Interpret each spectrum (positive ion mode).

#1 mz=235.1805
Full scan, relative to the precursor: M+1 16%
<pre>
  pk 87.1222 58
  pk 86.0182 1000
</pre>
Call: Ion formula probably C14H23N2O+. Much of the strong signal is not assigned to this ion. It comes off at 2111 s. Energy setting: 35.

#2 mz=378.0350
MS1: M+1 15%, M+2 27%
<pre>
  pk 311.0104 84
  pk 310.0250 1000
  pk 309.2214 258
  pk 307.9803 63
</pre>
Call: Likely inorganic or metal-containing ion. This scan alone may not settle the call. Confidence 0.78. It comes off at 2115 s. Energy setting: 35.

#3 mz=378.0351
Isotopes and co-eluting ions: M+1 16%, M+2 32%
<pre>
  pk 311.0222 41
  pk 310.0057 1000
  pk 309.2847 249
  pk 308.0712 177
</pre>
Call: Likely inorganic or metal-containing ion. This scan alone may not settle the call. Confidence 0.78. It comes off at 2109 s. Energy setting: 35.

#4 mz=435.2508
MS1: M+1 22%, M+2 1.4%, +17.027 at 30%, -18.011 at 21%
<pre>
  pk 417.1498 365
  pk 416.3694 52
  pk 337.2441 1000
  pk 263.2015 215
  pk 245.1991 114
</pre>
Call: Ion formula probably C21H40O7P+. This scan alone may not settle the call. Much of the strong signal is not assigned to this ion. It comes off at 2114 s. Energy setting: 35.

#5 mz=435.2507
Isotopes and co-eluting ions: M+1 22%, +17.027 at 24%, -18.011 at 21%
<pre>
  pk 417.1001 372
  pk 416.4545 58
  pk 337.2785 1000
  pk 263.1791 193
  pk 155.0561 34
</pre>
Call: Ion formula probably C21H40O7P+. This scan alone may not settle the call. Much of the strong signal is not assigned to this ion. It comes off at 2110 s. Energy setting: 35.

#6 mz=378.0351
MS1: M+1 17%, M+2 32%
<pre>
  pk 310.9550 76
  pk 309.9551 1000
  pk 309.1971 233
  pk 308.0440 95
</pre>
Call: Likely inorganic or metal-containing ion. This scan alone may not settle the call. Confidence 0.78. It comes off at 2111 s. Energy setting: 35.

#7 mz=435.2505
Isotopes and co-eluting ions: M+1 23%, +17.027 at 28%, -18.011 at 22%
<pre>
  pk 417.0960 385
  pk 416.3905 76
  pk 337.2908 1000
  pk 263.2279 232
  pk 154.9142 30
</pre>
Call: Ion formula probably C21H40O7P+. This scan alone may not settle the call. Much of the strong signal is not assigned to this ion. It comes off at 2116 s. Energy setting: 35.

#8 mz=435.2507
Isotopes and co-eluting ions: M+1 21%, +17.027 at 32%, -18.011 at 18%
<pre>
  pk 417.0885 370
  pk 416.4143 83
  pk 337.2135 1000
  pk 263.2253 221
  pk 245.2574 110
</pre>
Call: Likely the lipid LPA 18:2 (C21H39O7P, [M+H]+). This scan alone may not settle the call. Confidence 0.71. It comes off at 2112 s. Energy setting: 35.
Peak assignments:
- 337.2135 = C16H34O5P+ loss of C5H6O2

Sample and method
Listed for the study as a whole: Jatropha curcas, blank sample
Acquired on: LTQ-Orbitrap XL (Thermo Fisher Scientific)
This injection: organism: Jatropha curcas; dev stage: stage 3; tissue: fruit; isolate: KDRI2022_SE15_JC0003
Data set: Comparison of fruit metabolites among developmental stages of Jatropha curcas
